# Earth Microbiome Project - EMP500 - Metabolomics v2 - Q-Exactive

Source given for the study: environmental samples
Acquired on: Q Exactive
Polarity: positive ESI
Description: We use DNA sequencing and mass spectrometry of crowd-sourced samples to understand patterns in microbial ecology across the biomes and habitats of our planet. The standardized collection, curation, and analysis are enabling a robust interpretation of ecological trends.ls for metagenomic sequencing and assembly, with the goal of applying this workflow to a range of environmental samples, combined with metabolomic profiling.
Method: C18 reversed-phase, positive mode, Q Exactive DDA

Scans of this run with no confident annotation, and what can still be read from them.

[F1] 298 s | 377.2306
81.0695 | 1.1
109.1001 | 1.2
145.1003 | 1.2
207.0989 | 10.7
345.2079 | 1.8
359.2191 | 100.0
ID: Tentative formulas, best first: C20H34NaO5+ (score 0.20, explains 80%). Neutral losses: H2O to 359.2191.

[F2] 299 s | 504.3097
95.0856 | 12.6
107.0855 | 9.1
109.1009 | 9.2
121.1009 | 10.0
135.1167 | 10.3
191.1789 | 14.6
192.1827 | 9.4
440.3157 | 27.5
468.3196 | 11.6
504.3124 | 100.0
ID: Ion C27H47NNaO4S+, likely [M+Na]+ of C27H47NO4S; structure open. Class: Steroids and steroid derivatives. Another ion of the same compound would help confirm this.
Assigned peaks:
- m/z 504.3124 C27H47NNaO4S+ precursor
- m/z 191.1789 C14H23+
- m/z 109.1009 C8H13+
- m/z 107.0855 C8H11+
- m/z 95.0856 C7H11+

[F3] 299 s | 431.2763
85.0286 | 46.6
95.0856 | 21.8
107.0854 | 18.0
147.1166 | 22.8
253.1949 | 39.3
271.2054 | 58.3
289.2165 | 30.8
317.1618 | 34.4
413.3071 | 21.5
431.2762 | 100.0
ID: Best ion formula, uncertain: C24H40NaO5+.
Assigned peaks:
- m/z 431.2762 C24H40NaO5+ precursor
- m/z 289.2165 C19H29O2+
- m/z 271.2054 C19H27O+
- m/z 147.1166 C11H15+
- m/z 107.0854 C8H11+
- m/z 95.0856 C7H11+
- m/z 85.0286 C4H5O2+

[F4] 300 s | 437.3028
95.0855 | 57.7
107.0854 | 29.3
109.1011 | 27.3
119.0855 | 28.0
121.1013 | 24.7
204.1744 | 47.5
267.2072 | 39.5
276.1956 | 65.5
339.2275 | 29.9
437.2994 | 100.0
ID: Fragments with one fitting formula: 119.0855 C9H11+, 109.1011 C8H13+, 107.0854 C8H11+, 95.0855 C7H11+.

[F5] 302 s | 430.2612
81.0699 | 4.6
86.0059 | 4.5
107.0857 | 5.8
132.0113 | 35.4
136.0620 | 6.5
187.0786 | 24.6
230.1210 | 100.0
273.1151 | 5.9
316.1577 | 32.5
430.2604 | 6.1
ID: Tentative formulas, best first: C22H40NO5S+ (score 0.82, explains 95%). Top candidate: [M+H]+ of C22H39NO5S. If C22H40NO5S+: fragment formulas: 316.1577 C15H26NO4S+, 273.1151 C13H21O4S+, 230.1210 C11H20NO2S+, 187.0786 C9H15O2S+, 132.0113 C4H6NO2S+, 107.0857 C8H11+, 86.0059 C3H4NS+, 81.0699 C6H9+.

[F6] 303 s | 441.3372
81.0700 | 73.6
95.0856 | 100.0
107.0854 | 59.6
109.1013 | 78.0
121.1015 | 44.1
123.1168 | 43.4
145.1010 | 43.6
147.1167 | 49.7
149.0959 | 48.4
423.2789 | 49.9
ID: Ion formula C29H45O3+; adduct and structure open. This scan alone may not settle the call.
Assigned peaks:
- m/z 149.0959 C10H13O+
- m/z 147.1167 C11H15+
- m/z 145.1010 C11H13+
- m/z 123.1168 C9H15+
- m/z 109.1013 C8H13+
- m/z 107.0854 C8H11+
- m/z 95.0856 C7H11+
- m/z 81.0700 C6H9+

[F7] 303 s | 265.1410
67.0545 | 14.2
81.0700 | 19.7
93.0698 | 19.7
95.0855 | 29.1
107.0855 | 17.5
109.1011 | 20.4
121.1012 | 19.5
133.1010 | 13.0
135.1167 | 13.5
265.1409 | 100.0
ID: Ion C13H22NaO4+, likely [M+Na]+ of C13H22O4; structure open.
Assigned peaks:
- m/z 265.1409 C13H22NaO4+ precursor
- m/z 133.1010 C10H13+
- m/z 109.1011 C8H13+
- m/z 107.0855 C8H11+
- m/z 95.0855 C7H11+
- m/z 93.0698 C7H9+
- m/z 81.0700 C6H9+
- m/z 67.0545 C5H7+

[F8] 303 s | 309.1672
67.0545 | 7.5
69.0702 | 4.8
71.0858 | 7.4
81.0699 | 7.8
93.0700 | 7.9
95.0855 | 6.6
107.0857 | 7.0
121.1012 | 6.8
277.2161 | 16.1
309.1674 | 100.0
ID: Best ion formula, uncertain: C15H26NaO5+. Another ion of the same compound would help confirm this.
Assigned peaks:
- m/z 309.1674 C15H26NaO5+ precursor
- m/z 107.0857 C8H11+
- m/z 95.0855 C7H11+
- m/z 93.0700 C7H9+
- m/z 81.0699 C6H9+
- m/z 71.0858 C5H11+
- m/z 69.0702 C5H9+
- m/z 67.0545 C5H7+

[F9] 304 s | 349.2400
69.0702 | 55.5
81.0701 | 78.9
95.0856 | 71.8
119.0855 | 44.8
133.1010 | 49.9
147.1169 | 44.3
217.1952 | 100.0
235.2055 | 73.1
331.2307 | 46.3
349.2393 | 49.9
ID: Tentative formulas, best first: C18H37O4S+ (score 0.87, explains 95%). Top candidate: [M+H]+ of C18H36O4S. If C18H37O4S+: main product ions: 331.2307 C18H35O3S+, 235.2055 C16H27O+, 217.1952 C16H25+, 147.1169 C11H15+, 133.1010 C10H13+, 119.0855 C9H11+, 95.0856 C7H11+, 81.0701 C6H9+, 69.0702 C5H9+.

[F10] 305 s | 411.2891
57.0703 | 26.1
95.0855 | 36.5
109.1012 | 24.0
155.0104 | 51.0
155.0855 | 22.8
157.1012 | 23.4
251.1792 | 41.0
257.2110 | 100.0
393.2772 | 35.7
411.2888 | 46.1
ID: Ion formula C27H39O3+; adduct and structure open. Class: Steroids and steroid derivatives. This scan alone may not settle the call.
Assigned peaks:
- m/z 411.2888 C27H39O3+ precursor
- m/z 257.2110 C15H29O3+
- m/z 251.1792 C19H23+
- m/z 157.1012 C12H13+
- m/z 155.0855 C12H11+
- m/z 109.1012 C8H13+
- m/z 95.0855 C7H11+
- m/z 57.0703 C4H9+

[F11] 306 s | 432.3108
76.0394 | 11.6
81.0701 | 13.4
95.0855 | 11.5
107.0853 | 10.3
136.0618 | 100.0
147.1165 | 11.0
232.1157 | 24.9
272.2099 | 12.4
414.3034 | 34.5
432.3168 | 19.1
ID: Ion formula C26H42NO4+; adduct and structure open.

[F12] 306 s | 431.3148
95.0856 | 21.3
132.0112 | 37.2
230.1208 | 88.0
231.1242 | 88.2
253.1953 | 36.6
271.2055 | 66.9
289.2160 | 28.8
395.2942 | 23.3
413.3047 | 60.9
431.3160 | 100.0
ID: Ion formula C27H43O4+; adduct and structure open. This scan alone may not settle the call.
Assigned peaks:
- m/z 431.3160 C27H43O4+ precursor
- m/z 413.3047 C27H41O3+ (H2O lost)
- m/z 395.2942 C27H39O2+ (2 H2O lost)
- m/z 289.2160 C19H29O2+
- m/z 271.2055 C19H27O+
- m/z 253.1953 C19H25+
- m/z 95.0856 C7H11+

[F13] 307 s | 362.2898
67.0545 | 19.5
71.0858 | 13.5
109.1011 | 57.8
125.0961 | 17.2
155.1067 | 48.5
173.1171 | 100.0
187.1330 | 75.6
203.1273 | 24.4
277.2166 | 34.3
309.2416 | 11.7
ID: Ion C19H40NO5+, likely [M+NH4]+ of C19H36O5; structure open. Class: Fatty Acyls.
Assigned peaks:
- m/z 309.2416 C19H33O3+ (2 H2O + NH3 lost)
- m/z 277.2166 C18H29O2+ (CH11NO3 lost)
- m/z 203.1273 C10H19O4+
- m/z 187.1330 C10H19O3+
- m/z 173.1171 C9H17O3+
- m/z 155.1067 C9H15O2+
- m/z 125.0961 C8H13O+
- m/z 109.1011 C8H13+
- m/z 71.0858 C5H11+
- m/z 67.0545 C5H7+

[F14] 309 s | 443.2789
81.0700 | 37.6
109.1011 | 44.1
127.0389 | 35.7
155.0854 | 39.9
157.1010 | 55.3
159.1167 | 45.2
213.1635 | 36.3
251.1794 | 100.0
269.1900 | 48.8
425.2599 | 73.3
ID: Best ion formula, uncertain: C27H39O5+.
Assigned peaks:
- m/z 269.1900 C19H25O+
- m/z 251.1794 C19H23+
- m/z 213.1635 C16H21+
- m/z 159.1167 C12H15+
- m/z 157.1010 C12H13+
- m/z 155.0854 C12H11+
- m/z 127.0389 C6H7O3+
- m/z 109.1011 C8H13+
- m/z 81.0700 C6H9+

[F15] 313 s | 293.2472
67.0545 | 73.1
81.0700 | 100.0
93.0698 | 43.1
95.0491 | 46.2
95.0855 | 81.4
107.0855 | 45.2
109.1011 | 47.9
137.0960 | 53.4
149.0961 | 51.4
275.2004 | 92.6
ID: A weak lead: FA 18:3 methyl ester, C19H32O2, [M+H]+.
Assigned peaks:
- m/z 149.0961 C10H13O+
- m/z 137.0960 C9H13O+
- m/z 109.1011 C8H13+
- m/z 107.0855 C8H11+
- m/z 95.0855 C7H11+
- m/z 95.0491 C6H7O+
- m/z 93.0698 C7H9+
- m/z 81.0700 C6H9+
- m/z 67.0545 C5H7+

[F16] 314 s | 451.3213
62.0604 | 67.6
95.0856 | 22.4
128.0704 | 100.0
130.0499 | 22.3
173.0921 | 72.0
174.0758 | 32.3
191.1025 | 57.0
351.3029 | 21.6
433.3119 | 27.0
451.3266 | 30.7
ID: Ion formula C30H43O3+; adduct and structure open. This scan alone may not settle the call. Much of the strong signal is not assigned to this ion.

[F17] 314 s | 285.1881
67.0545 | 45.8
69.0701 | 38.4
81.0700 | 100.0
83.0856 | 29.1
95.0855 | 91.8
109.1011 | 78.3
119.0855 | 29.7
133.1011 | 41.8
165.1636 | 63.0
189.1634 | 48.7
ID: Tentative formulas, best first: C16H29O2S+ (score 0.37, explains 96%). Fragments with one fitting formula: 165.1636 C12H21+, 109.1011 C8H13+, 95.0855 C7H11+, 83.0856 C6H11+, 81.0700 C6H9+, 69.0701 C5H9+, 67.0545 C5H7+.

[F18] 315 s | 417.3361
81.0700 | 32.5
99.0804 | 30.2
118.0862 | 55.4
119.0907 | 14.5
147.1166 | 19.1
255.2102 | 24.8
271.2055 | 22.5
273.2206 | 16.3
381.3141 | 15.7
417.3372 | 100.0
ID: Ion formula C27H45O3+; adduct and structure open. Class: Steroids and steroid derivatives.
Assigned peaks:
- m/z 417.3372 C27H45O3+ precursor
- m/z 381.3141 C27H41O+ (2 H2O lost)
- m/z 273.2206 C19H29O+
- m/z 271.2055 C19H27O+
- m/z 255.2102 C19H27+
- m/z 147.1166 C11H15+
- m/z 99.0804 C6H11O+
- m/z 81.0700 C6H9+

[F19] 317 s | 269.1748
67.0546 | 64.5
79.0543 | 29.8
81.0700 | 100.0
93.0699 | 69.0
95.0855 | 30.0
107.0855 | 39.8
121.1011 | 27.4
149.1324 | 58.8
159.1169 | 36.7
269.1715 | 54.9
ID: Tentative formulas, best first: C15H25O4+ (score 0.90, explains 100%). Top candidate: [M+H]+ of C15H24O4. If C15H25O4+: fragment formulas: 159.1169 C12H15+, 149.1324 C11H17+, 107.0855 C8H11+, 95.0855 C7H11+, 93.0699 C7H9+, 81.0700 C6H9+, 79.0543 C6H7+, 67.0546 C5H7+.

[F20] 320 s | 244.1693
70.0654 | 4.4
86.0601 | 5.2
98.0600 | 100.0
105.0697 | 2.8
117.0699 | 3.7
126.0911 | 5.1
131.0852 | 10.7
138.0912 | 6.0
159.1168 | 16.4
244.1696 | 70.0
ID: Best ion formula, uncertain: C16H22NO+.
Assigned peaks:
- m/z 244.1696 C16H22NO+ precursor
- m/z 159.1168 C12H15+ (C4H7NO lost)
- m/z 138.0912 C8H12NO+
- m/z 131.0852 C10H11+
- m/z 126.0911 C7H12NO+
- m/z 98.0600 C5H8NO+
- m/z 86.0601 C4H8NO+
- m/z 70.0654 C4H8N+

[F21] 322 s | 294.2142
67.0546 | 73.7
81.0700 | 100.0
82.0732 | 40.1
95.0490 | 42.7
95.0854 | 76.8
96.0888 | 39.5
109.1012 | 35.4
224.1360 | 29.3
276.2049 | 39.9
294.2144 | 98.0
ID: Ion formula C18H29O3+; adduct and structure open. The selected precursor is its M+1 isotope peak.

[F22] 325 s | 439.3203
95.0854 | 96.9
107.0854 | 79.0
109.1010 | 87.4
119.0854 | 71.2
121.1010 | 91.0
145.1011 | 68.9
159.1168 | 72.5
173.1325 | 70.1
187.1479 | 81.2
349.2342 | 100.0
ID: Ion formula C29H43O3+; adduct and structure open.
Assigned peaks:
- m/z 187.1479 C14H19+
- m/z 173.1325 C13H17+
- m/z 159.1168 C12H15+
- m/z 145.1011 C11H13+
- m/z 119.0854 C9H11+
- m/z 109.1010 C8H13+
- m/z 107.0854 C8H11+
- m/z 95.0854 C7H11+

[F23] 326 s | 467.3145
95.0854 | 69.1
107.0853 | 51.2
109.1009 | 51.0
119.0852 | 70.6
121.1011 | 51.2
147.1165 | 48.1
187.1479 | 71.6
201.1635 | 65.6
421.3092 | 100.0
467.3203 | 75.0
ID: Neutral losses: CH2O2 to 421.3092. Fragments with one fitting formula: 147.1165 C11H15+, 119.0852 C9H11+, 109.1009 C8H13+, 107.0853 C8H11+, 95.0854 C7H11+.

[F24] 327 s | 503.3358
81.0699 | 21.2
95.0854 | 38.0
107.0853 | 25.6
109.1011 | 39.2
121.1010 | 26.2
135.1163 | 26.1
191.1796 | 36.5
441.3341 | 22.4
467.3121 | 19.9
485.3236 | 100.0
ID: Ion formula C30H47O6+; adduct and structure open.
Assigned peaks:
- m/z 191.1796 C14H23+
- m/z 109.1011 C8H13+
- m/z 107.0853 C8H11+
- m/z 95.0854 C7H11+
- m/z 81.0699 C6H9+

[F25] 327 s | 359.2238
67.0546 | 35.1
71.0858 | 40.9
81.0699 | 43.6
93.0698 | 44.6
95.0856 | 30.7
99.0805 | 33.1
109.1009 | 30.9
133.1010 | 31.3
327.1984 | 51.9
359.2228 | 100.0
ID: Best ion formula, uncertain: C22H31O4+.
Assigned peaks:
- m/z 359.2228 C22H31O4+ precursor
- m/z 133.1010 C10H13+
- m/z 109.1009 C8H13+
- m/z 99.0805 C6H11O+
- m/z 95.0856 C7H11+
- m/z 93.0698 C7H9+
- m/z 81.0699 C6H9+
- m/z 71.0858 C5H11+
- m/z 67.0546 C5H7+

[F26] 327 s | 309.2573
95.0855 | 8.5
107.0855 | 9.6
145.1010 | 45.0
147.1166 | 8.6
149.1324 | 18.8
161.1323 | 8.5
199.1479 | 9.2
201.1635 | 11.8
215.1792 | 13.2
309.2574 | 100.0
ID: Best ion formula, uncertain: C23H33+. The call may need more than this one scan.
Assigned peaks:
- m/z 309.2574 C23H33+ precursor
- m/z 215.1792 C16H23+ (C7H10 lost)
- m/z 201.1635 C15H21+
- m/z 199.1479 C15H19+
- m/z 161.1323 C12H17+
- m/z 149.1324 C11H17+
- m/z 147.1166 C11H15+
- m/z 145.1010 C11H13+
- m/z 107.0855 C8H11+
- m/z 95.0855 C7H11+

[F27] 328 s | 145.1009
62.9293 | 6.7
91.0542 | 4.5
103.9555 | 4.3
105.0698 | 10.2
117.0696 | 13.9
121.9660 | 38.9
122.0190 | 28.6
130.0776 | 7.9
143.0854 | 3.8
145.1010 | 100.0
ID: Ion formula C11H13+; adduct and structure open. This scan alone may not settle the call.

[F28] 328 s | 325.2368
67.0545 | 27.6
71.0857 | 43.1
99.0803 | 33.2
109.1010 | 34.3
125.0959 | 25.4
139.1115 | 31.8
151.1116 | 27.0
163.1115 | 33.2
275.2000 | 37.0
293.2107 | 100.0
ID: A weak lead: FA 18:3;O2 methyl ester, C19H32O4, [M+H]+.
Assigned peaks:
- m/z 293.2107 C18H29O3+ (CH4O lost)
- m/z 275.2000 C18H27O2+ (CH6O2 lost)
- m/z 163.1115 C11H15O+
- m/z 151.1116 C10H15O+
- m/z 139.1115 C9H15O+
- m/z 125.0959 C8H13O+
- m/z 109.1010 C8H13+
- m/z 99.0803 C6H11O+
- m/z 71.0857 C5H11+
- m/z 67.0545 C5H7+

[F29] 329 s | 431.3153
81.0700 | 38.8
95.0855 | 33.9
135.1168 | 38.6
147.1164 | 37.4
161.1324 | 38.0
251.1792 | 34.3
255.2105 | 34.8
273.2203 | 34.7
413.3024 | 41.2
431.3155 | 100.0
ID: Ion formula C27H43O4+; adduct and structure open.
Assigned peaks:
- m/z 431.3155 C27H43O4+ precursor
- m/z 273.2203 C19H29O+
- m/z 255.2105 C19H27+
- m/z 161.1324 C12H17+
- m/z 147.1164 C11H15+
- m/z 95.0855 C7H11+
- m/z 81.0700 C6H9+

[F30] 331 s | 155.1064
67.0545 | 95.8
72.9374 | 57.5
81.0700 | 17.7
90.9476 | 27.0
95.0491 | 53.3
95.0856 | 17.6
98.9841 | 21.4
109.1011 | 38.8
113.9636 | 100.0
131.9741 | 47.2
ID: Ion C9H15O2+, likely [M+H]+ of C9H14O2; structure open.
Assigned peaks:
- m/z 109.1011 C8H13+ (CH2O2 lost)
- m/z 95.0856 C7H11+ (C2H4O2 lost)
- m/z 95.0491 C6H7O+ (C3H8O lost)
- m/z 81.0700 C6H9+ (C3H6O2 lost)
- m/z 67.0545 C5H7+ (C4H8O2 lost)

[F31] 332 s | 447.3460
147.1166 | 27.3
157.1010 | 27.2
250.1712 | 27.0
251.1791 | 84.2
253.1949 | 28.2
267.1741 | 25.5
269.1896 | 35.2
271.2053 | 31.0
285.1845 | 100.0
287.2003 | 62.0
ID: Best ion formula, uncertain: C28H47O4+. Much of the strong signal is not assigned to this ion.

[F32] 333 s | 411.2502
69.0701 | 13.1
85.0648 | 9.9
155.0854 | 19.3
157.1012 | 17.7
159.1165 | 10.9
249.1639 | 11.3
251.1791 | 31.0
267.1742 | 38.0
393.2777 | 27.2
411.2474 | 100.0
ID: Fragments with one fitting formula: 159.1165 C12H15+, 157.1012 C12H13+, 155.0854 C12H11+, 85.0648 C5H9O+, 69.0701 C5H9+.

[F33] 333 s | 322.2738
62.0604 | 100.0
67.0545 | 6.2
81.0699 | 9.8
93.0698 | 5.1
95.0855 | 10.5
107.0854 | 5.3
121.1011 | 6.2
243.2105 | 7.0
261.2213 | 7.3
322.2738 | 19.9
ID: A weak lead: NAE 18:3, C20H35NO2, [M+H]+.
Assigned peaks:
- m/z 322.2738 C20H36NO2+ precursor
- m/z 261.2213 C18H29O+ (C2H7NO lost)
- m/z 243.2105 C18H27+ (C2H9NO2 lost)
- m/z 107.0854 C8H11+
- m/z 95.0855 C7H11+
- m/z 93.0698 C7H9+
- m/z 81.0699 C6H9+
- m/z 67.0545 C5H7+
- m/z 62.0604 C2H8NO+

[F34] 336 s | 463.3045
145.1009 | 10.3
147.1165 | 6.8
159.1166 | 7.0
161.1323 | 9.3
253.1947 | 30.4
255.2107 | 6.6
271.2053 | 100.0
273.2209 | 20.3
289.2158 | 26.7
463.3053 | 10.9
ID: Ion C27H43O6+, likely [M+H]+ of C27H42O6; structure open.
Assigned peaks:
- m/z 463.3053 C27H43O6+ precursor
- m/z 289.2158 C19H29O2+
- m/z 273.2209 C19H29O+
- m/z 271.2053 C19H27O+
- m/z 255.2107 C19H27+
- m/z 253.1947 C19H25+
- m/z 161.1323 C12H17+
- m/z 159.1166 C12H15+
- m/z 147.1165 C11H15+
- m/z 145.1009 C11H13+
